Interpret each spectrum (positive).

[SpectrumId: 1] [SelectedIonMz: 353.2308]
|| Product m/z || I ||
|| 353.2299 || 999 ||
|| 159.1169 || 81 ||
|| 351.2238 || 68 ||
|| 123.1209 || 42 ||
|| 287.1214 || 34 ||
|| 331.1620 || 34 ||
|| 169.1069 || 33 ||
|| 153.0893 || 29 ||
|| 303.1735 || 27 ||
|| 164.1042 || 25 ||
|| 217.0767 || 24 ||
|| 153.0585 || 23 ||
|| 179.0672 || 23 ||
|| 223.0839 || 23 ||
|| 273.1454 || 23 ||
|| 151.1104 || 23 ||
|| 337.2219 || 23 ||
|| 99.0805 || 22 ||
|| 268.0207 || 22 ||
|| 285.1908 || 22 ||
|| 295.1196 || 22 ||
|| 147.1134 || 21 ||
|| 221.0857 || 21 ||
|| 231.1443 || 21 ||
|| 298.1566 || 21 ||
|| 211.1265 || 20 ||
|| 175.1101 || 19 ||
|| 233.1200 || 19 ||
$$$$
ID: Best ion formula, uncertain: C20H33O5+. This scan alone may not settle the call. Observed at 3.2 min.

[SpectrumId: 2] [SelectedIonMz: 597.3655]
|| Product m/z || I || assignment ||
|| 180.1021 || 999 || C10H14NO2+ ||
|| 305.1876 || 286 ||  ||
|| 303.1659 || 159 || C12H23N4O5+ ||
|| 181.1045 || 88 ||  ||
|| 306.1906 || 85 ||  ||
|| 138.0913 || 72 || C8H12NO+ ||
|| 121.0885 || 64 ||  ||
|| 120.0827 || 58 ||  ||
|| 304.1743 || 40 || C14H26NO6+ ||
|| 137.1160 || 37 ||  ||
|| 443.0780 || 37 ||  ||
|| 181.0797 || 33 ||  ||
|| 229.2203 || 33 ||  ||
|| 285.1650 || 31 ||  ||
|| 152.0543 || 30 ||  ||
|| 305.1552 || 30 ||  ||
|| 131.0761 || 29 ||  ||
|| 470.2373 || 27 ||  ||
|| 194.0960 || 25 ||  ||
|| 254.2093 || 25 ||  ||
|| 284.1628 || 22 ||  ||
|| 136.1104 || 22 ||  ||
|| 270.1643 || 22 ||  ||
|| 595.3464 || 22 ||  ||
|| 122.0925 || 20 ||  ||
|| 138.0679 || 20 ||  ||
|| 178.9586 || 18 ||  ||
|| 212.1225 || 18 ||  ||
$$$$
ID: Tentatively Stercobilinogen, CCC1C(=O)NC(Cc2[nH]c(Cc3[nH]c(CC4NC(=O)C(C)C4CC)c(C)c3CCC(=O)O)c(CCC(=O)O)c2C)C1C (C33H48N4O6, [M+H]+). Observed at 3.6 min.
Possible structures for C33H48N4O6 [M+H]+ (probability): Stercobilinogen, CCC1C(=O)NC(Cc2[nH]c(Cc3[nH]c(CC4NC(=O)C(C)C4CC)c(C)c3CCC(=O)O)c(CCC(=O)O)c2C)C1C (68%) | not listed (32%)

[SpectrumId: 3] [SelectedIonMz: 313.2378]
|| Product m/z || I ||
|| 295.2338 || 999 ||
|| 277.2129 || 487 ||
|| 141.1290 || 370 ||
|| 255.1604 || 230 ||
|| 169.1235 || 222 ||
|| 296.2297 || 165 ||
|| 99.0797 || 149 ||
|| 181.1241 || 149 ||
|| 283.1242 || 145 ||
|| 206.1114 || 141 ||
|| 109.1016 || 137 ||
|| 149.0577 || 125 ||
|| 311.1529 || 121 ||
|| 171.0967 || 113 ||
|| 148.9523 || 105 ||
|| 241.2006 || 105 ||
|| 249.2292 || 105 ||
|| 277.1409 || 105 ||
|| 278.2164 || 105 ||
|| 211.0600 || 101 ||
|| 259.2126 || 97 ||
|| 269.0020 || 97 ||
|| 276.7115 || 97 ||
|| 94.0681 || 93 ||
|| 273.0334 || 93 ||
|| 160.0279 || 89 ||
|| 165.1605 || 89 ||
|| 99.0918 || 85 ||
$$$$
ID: Best ion formula, uncertain: C18H33O4+. Some main peaks are unassigned, so the spectrum may be mixed. Observed at 3.4 min.

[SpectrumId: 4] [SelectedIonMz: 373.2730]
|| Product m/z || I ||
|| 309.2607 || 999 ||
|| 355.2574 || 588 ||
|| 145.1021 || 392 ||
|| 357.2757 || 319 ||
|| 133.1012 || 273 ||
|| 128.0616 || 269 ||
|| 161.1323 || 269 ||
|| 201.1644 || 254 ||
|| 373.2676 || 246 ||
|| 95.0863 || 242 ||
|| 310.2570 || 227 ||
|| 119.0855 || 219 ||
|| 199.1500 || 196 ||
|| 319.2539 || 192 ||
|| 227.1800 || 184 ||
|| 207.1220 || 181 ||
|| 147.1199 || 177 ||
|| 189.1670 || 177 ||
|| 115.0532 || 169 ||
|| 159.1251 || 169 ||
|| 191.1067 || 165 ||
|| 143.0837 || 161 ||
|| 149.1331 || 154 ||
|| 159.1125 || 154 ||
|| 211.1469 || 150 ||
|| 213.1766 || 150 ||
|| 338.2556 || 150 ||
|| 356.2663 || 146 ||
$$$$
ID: Composition C24H37O3+; not identified further. Observed at 3.9 min.

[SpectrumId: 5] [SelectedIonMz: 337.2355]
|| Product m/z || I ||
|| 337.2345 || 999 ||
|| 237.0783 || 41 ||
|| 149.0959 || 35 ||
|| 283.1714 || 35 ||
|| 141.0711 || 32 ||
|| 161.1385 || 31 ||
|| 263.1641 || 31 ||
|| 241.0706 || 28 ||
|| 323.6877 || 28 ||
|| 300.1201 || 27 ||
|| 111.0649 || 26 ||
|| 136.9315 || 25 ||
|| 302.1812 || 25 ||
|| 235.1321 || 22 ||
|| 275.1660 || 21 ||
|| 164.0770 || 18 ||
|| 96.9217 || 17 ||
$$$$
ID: Best ion formula, uncertain: C20H33O4+. This scan alone may not settle the call. Observed at 4.0 min.

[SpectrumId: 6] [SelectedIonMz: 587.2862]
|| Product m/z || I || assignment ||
|| 587.2872 || 999 || precursor ||
|| 299.1411 || 457 ||  ||
|| 300.1392 || 81 || C21H18NO+ ||
|| 301.1603 || 47 || C22H21O+ ||
|| 256.1227 || 44 ||  ||
|| 454.2357 || 38 ||  ||
|| 211.1250 || 36 ||  ||
|| 240.1252 || 33 ||  ||
|| 467.2330 || 32 || C30H31N2O3+ ||
|| 287.1429 || 29 || C21H19O+ ||
|| 284.1004 || 28 ||  ||
|| 197.1090 || 27 ||  ||
|| 271.1539 || 26 ||  ||
|| 227.1183 || 24 || C14H15N2O+ ||
|| 316.1485 || 24 || C13H22N3O6+ ||
|| 188.1019 || 23 || C7H14N3O3+ ||
|| 295.1631 || 23 || C15H23N2O4+ ||
|| 222.0854 || 22 ||  ||
|| 332.1786 || 22 ||  ||
|| 318.8528 || 22 ||  ||
|| 486.6595 || 21 ||  ||
|| 585.2591 || 21 ||  ||
|| 241.1312 || 20 ||  ||
|| 274.1464 || 20 ||  ||
|| 188.1333 || 20 ||  ||
|| 273.1628 || 19 || C21H21+ ||
|| 423.1783 || 19 ||  ||
|| 273.1224 || 19 || C15H17N2O3+ ||
$$$$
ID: Best ion formula, uncertain: C33H39N4O6+. Observed at 3.5 min.

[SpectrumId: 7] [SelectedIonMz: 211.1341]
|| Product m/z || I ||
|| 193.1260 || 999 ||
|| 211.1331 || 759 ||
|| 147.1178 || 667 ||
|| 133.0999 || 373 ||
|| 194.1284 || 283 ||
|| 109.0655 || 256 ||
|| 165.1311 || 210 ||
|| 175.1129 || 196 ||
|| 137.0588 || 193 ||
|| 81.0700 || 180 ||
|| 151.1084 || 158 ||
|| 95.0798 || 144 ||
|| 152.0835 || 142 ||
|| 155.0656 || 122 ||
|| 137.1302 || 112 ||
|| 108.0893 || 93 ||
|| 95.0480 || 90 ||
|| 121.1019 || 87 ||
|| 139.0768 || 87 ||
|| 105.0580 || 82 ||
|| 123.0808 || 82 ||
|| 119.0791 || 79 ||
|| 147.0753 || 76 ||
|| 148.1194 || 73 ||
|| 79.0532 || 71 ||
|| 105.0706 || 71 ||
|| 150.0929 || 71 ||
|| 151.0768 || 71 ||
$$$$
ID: Composition C12H19O3+; not identified further. Observed at 3.5 min.

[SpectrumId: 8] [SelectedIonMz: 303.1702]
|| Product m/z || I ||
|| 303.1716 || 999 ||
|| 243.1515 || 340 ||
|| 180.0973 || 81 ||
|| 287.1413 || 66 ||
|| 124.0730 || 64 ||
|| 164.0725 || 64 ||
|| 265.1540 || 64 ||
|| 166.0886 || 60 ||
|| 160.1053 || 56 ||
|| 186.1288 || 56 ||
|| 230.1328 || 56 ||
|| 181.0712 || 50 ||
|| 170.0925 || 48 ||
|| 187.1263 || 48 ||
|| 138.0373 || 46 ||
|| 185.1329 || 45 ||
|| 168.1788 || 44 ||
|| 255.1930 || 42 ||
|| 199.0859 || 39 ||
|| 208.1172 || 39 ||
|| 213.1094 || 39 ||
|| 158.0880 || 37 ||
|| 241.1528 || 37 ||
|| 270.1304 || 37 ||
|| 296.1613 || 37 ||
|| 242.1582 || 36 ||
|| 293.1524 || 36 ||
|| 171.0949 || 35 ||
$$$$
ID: C17H23N2O3+; most likely C17H22N2O3 as [M+H]+. No structure assigned. Observed at 3.2 min.

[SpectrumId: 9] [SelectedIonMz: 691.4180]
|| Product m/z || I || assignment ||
|| 357.2073 || 999 || C22H29O4+ ||
|| 257.1529 || 276 || C17H21O2+ ||
|| 358.2132 || 105 ||  ||
|| 258.1507 || 54 ||  ||
|| 235.1732 || 37 ||  ||
|| 175.1486 || 36 ||  ||
|| 133.1094 || 34 ||  ||
|| 275.1625 || 34 ||  ||
|| 189.1622 || 34 ||  ||
|| 359.2102 || 34 ||  ||
|| 123.0405 || 32 ||  ||
|| 164.0704 || 25 ||  ||
|| 205.0393 || 24 ||  ||
|| 327.1430 || 24 ||  ||
|| 147.1252 || 23 ||  ||
|| 687.8605 || 23 ||  ||
|| 97.0595 || 23 ||  ||
|| 358.2579 || 23 ||  ||
|| 142.0803 || 18 ||  ||
|| 163.1477 || 18 ||  ||
|| 175.0231 || 18 ||  ||
|| 141.0546 || 17 ||  ||
|| 160.0924 || 17 ||  ||
|| 236.1552 || 17 ||  ||
|| 654.3664 || 17 ||  ||
|| 121.1027 || 16 ||  ||
|| 204.1033 || 16 ||  ||
|| 219.1258 || 16 ||  ||
$$$$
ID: Best ion formula, uncertain: C40H60NaO8+. Likely class: Prenol lipids. Observed at 4.7 min.

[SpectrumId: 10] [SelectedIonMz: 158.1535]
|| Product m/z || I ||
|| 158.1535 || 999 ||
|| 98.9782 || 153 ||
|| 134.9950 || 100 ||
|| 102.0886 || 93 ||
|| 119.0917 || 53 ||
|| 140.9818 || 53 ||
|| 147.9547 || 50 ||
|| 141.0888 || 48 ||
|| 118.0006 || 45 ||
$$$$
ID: Composition C9H20NO+; not identified further. This scan alone may not settle the call. Observed at 3.4 min.

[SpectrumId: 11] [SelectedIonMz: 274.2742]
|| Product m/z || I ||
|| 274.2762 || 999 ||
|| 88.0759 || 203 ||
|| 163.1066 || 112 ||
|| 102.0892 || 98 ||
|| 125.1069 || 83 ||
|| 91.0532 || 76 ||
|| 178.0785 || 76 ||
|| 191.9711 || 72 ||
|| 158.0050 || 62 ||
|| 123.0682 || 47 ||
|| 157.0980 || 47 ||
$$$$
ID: By mass alone: 88.0759 C4H10NO+. Observed at 3.6 min.

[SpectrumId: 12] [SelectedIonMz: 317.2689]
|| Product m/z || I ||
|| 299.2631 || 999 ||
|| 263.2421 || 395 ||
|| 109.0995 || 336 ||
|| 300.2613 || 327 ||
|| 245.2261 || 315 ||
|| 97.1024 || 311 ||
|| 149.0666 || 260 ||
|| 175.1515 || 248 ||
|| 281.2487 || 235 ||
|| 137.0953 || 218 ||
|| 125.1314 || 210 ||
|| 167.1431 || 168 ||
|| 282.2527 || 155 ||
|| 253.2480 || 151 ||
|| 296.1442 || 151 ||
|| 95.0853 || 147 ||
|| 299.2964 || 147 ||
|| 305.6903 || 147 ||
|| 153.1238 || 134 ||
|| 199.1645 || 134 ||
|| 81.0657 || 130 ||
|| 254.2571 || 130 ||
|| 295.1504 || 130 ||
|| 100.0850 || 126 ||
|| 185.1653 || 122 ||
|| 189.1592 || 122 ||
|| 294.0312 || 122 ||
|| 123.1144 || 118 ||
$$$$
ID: Composition C18H37O4+; not identified further. Some main peaks are unassigned, so the spectrum may be mixed. Observed at 4.3 min.

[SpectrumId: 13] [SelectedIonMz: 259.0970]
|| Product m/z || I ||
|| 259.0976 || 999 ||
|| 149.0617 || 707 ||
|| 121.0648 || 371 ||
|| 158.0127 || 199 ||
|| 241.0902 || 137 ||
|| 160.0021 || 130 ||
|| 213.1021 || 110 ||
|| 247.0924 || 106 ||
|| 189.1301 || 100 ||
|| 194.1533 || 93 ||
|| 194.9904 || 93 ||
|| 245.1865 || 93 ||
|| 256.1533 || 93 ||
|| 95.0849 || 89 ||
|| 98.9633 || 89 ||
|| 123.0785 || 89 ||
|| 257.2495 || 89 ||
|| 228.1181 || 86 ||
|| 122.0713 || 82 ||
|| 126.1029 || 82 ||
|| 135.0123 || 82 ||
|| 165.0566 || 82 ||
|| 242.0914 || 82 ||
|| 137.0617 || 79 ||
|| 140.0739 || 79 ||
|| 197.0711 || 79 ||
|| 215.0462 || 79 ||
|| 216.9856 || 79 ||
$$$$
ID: C15H15O4+; most likely C15H14O4 as [M+H]+. No structure assigned. Observed at 3.2 min.

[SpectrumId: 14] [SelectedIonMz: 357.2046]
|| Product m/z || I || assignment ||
|| 257.1521 || 999 ||  ||
|| 357.2011 || 452 || precursor ||
|| 258.1537 || 136 ||  ||
|| 275.1611 || 117 || C15H24NaO3+ (loss of C5H6O) ||
|| 119.0844 || 95 || C9H11+ ||
|| 123.0404 || 93 ||  ||
|| 235.1698 || 66 || C15H23O2+ ||
|| 189.1663 || 62 ||  ||
|| 121.1011 || 54 || C9H13+ ||
|| 217.1617 || 44 ||  ||
|| 95.0867 || 43 ||  ||
|| 175.1458 || 37 ||  ||
|| 257.1132 || 36 ||  ||
|| 93.0699 || 31 ||  ||
|| 179.1124 || 27 ||  ||
|| 107.0866 || 26 ||  ||
|| 133.0986 || 23 ||  ||
|| 125.1124 || 22 ||  ||
|| 276.1674 || 22 ||  ||
|| 147.1177 || 20 ||  ||
|| 175.1071 || 20 ||  ||
|| 298.1760 || 19 ||  ||
|| 341.2483 || 19 ||  ||
|| 108.0866 || 17 ||  ||
|| 177.1191 || 17 ||  ||
|| 149.0150 || 16 ||  ||
|| 147.0782 || 16 ||  ||
|| 135.1139 || 15 ||  ||
$$$$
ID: C20H30NaO4+; most likely C20H30O4 as [M+Na]+. No structure assigned. Likely class: Prenol lipids. Observed at 4.7 min.
Possible structures for C20H30O4 [M+Na]+ (probability): Crispanone, CC=C(C)C(=O)OC1C=C(C)CCC2(O)C(C(C)C)CC(=O)C12C (11%) | Lapidine, CC=C(C)C(=O)OC1CC(C)=CC(=O)C2(C)CCC(O)(C(C)C)C12 (9%) | CC=C(C)C(=O)OC1C=C(C)CCC2(O)C(C(C)C)C(=O)CC12C (6%) | not listed (74%)

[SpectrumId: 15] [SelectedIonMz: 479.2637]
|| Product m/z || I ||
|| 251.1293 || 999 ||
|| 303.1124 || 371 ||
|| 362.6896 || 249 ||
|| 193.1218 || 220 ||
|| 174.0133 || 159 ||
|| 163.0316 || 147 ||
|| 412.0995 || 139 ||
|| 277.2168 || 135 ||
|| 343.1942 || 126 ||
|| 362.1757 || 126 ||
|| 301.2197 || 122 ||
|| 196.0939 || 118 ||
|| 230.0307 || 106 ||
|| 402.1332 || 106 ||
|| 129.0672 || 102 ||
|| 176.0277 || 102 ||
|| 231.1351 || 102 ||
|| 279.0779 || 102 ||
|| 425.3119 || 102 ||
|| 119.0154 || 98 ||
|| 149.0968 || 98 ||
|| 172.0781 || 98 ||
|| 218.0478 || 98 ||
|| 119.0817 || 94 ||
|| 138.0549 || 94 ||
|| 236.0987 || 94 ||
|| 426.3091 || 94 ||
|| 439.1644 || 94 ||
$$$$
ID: By mass alone: 149.0968 C10H13O+. Observed at 3.5 min.
